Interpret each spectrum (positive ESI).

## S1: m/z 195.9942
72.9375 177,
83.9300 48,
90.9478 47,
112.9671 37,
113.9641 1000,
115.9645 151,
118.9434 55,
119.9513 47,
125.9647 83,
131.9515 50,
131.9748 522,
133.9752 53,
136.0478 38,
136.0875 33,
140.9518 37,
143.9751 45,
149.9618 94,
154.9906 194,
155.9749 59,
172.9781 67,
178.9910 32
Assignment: Reads as inorganic or metal-containing ion. Confidence 0.80. Retention time: 5.3 min.

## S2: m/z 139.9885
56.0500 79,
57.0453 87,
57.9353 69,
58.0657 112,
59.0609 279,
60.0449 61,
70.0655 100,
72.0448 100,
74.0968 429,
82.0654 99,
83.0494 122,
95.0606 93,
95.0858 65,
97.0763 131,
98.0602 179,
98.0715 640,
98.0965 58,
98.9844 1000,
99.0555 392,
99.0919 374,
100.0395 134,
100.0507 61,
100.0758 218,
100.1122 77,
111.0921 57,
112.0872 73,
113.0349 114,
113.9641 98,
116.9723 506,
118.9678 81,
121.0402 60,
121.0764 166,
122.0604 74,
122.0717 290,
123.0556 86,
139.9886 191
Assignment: Unknown. Retention time: 5.3 min.

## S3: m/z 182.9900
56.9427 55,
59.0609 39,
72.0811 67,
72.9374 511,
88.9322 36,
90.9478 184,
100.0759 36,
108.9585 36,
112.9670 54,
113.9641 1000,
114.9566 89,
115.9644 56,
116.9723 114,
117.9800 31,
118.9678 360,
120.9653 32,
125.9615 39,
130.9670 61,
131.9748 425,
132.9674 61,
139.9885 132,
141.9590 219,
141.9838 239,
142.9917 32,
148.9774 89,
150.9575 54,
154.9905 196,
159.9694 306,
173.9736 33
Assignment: Reads as inorganic or metal-containing ion. Confidence 0.80. Retention time: 5.3 min.

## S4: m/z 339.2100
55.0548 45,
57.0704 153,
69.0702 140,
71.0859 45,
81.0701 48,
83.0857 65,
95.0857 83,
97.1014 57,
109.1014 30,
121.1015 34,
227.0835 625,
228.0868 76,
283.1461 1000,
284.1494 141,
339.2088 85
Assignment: Fragments with one fitting formula: 97.1014 C7H13+, 95.0857 C7H11+, 83.0857 C6H11+, 69.0702 C5H9+, 57.0704 C4H9+. Retention time: 5.3 min.

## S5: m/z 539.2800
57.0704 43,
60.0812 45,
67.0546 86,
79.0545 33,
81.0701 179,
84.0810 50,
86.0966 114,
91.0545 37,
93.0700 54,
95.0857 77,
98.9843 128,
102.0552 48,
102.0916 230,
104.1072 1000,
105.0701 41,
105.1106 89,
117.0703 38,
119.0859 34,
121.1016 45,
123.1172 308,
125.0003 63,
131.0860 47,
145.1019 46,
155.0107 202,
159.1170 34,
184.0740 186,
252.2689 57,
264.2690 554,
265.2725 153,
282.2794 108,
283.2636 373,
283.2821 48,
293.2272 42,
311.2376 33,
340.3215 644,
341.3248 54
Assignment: Fragments with one fitting formula: 123.1172 C9H15+, 104.1072 C5H14NO+, 102.0916 C5H12NO+, 95.0857 C7H11+, 93.0700 C7H9+, 86.0966 C5H12N+, 84.0810 C5H10N+, 81.0701 C6H9+, 67.0546 C5H7+. Often a marker: 104.1072 (choline); isomers are possible. Retention time: 5.4 min.

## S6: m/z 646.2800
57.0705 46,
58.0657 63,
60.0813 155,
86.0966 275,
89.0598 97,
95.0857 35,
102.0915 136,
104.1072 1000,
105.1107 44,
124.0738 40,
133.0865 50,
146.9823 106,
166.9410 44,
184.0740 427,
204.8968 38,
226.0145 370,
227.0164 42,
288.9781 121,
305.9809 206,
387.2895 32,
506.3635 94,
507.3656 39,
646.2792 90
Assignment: Fragments with one fitting formula: 104.1072 C5H14NO+, 102.0915 C5H12NO+, 89.0598 C4H9O2+, 86.0966 C5H12N+, 60.0813 C3H10N+, 58.0657 C3H8N+. Often a marker: 104.1072 (choline); isomers are possible. Retention time: 5.4 min.

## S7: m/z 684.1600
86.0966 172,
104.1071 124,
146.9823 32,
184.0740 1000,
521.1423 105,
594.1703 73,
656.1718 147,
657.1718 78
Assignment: Fragments with one fitting formula: 104.1071 C5H14NO+, 86.0966 C5H12N+. Retention time: 5.4 min.

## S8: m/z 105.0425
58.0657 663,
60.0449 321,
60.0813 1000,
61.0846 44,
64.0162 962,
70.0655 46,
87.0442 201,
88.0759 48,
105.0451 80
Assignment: Composition C4H6N2Na+; not identified further. This ion alone may not settle the call. Retention time: 5.4 min.

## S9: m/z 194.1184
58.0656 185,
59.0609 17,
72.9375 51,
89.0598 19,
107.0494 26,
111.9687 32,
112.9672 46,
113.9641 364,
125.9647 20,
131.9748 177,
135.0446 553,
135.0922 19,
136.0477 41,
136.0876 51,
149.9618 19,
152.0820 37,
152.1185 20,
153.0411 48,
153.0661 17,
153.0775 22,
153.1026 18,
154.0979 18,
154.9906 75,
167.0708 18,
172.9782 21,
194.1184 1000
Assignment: C11H16NO2+; most likely C11H16NO2 as [M]+. No structure assigned. Confidence 0.74. Retention time: 5.4 min.
Ranked candidates for C11H16NO2 [M]+: (4-carboxyphenyl)methyl-trimethylazanium, C[N+](C)(C)Cc1ccc(C(=O)O)cc1 0.54; other 0.46
Peak formulas, by exact mass: 194.1184 C11H16NO2+ (precursor); 135.0446 C8H7O2+ (C3H9N lost); 107.0494 C7H7O+ (C4H9NO lost); 58.0656 C3H8N+ (C8H8O2 lost)

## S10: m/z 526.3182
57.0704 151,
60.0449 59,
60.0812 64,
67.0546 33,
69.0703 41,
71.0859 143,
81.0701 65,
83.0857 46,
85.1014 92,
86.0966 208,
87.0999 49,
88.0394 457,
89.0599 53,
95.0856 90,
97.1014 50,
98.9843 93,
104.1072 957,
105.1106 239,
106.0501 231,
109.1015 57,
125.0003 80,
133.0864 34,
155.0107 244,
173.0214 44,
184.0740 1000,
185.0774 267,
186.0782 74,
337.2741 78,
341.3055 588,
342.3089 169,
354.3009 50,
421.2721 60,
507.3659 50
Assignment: Fragments with one fitting formula: 109.1015 C8H13+, 106.0501 C3H8NO3+, 104.1072 C5H14NO+, 95.0856 C7H11+, 89.0599 C4H9O2+, 88.0394 C3H6NO2+, 86.0966 C5H12N+, 85.1014 C6H13+, 81.0701 C6H9+, 71.0859 C5H11+, 60.0812 C3H10N+, 60.0449 C2H6NO+, 57.0704 C4H9+. Often a marker: 104.1072 (choline); isomers are possible. Retention time: 5.4 min.

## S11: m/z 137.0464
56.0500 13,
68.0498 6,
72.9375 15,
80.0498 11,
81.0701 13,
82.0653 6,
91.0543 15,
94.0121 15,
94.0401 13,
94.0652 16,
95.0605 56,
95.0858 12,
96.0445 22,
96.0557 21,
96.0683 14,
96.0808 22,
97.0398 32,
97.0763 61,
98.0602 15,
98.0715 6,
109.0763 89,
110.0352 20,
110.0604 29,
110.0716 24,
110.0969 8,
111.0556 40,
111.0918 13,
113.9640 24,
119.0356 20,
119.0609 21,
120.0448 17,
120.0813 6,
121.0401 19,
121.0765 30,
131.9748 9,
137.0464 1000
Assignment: Ion formula probably C5H5N4O+. Retention time: 5.5 min.

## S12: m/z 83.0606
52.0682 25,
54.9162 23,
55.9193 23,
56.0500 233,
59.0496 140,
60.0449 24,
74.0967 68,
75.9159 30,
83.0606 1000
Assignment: C4H7N2+; most likely C4H6N2 as [M+H]+. No structure assigned. Retention time: 5.5 min.

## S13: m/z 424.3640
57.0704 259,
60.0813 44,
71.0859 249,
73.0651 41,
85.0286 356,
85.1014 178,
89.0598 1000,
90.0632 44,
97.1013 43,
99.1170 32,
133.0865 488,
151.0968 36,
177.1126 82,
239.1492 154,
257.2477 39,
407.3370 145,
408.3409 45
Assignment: Tentatively Laureth-5, CCCCCCCCCCCCOCCOCCOCCOCCOCCO or a related isomer (C22H46O6, [M+NH4]+). Likely class: Organooxygen compounds. Confidence 0.68. Retention time: 5.5 min.
Ranked candidates for C22H46O6 [M+NH4]+: Laureth-5, CCCCCCCCCCCCOCCOCCOCCOCCOCCO 0.68; other 0.32
Peak formulas, by exact mass: 407.3370 C22H47O6+ (NH3 lost); 239.1492 C10H23O6+ (C12H27N lost); 97.1013 C7H13+; 85.1014 C6H13+; 85.0286 C4H5O2+; 73.0651 C4H9O+; 71.0859 C5H11+; 57.0704 C4H9+

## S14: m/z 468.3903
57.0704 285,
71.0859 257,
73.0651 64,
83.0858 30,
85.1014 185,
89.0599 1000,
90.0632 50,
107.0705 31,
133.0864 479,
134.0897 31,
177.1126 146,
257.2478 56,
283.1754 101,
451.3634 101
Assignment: Tentatively Hexaethylene glycol monododecyl ether, CCCCCCCCCCCCOCCOCCOCCOCCOCCOCCO or a related isomer (C24H50O7, [M+NH4]+). Likely class: Organooxygen compounds. Confidence 0.57. Retention time: 5.5 min.
Ranked candidates for C24H50O7 [M+NH4]+: Hexaethylene glycol monododecyl ether, CCCCCCCCCCCCOCCOCCOCCOCCOCCOCCO 0.57; other 0.43
Peak formulas, by exact mass: 451.3634 C24H51O7+ (NH3 lost); 283.1754 C12H27O7+ (C12H27N lost); 257.2478 C16H33O2+; 85.1014 C6H13+; 73.0651 C4H9O+; 71.0859 C5H11+; 57.0704 C4H9+

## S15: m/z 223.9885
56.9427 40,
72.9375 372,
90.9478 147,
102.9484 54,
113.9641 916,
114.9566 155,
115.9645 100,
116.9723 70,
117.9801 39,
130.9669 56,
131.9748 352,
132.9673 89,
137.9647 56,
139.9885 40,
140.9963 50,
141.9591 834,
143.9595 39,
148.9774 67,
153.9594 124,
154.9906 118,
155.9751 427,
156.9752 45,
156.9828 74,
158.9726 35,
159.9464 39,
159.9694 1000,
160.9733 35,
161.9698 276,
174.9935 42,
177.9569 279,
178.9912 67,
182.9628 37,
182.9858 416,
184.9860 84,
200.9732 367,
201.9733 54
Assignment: Reads as inorganic or metal-containing ion. Confidence 0.80. Retention time: 5.5 min.

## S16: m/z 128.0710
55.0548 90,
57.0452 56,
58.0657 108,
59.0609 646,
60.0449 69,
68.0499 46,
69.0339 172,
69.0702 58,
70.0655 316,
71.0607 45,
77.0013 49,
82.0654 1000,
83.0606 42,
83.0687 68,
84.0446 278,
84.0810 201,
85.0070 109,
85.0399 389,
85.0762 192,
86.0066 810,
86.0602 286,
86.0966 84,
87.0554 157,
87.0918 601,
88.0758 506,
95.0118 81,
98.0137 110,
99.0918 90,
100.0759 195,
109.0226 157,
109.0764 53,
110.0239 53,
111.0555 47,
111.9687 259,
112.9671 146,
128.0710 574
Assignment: Composition C6H10NO2+; not identified further. This scan alone may not settle the call. Retention time: 5.5 min.

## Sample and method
Source: Mus musculus
Mass spectrometer: Q Exactive
Study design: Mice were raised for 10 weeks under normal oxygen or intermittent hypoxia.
Material: pulmonary artery
Dataset: 2017 Mouse intermittent hypoxia (IH) - Aorta & pulmonary artery
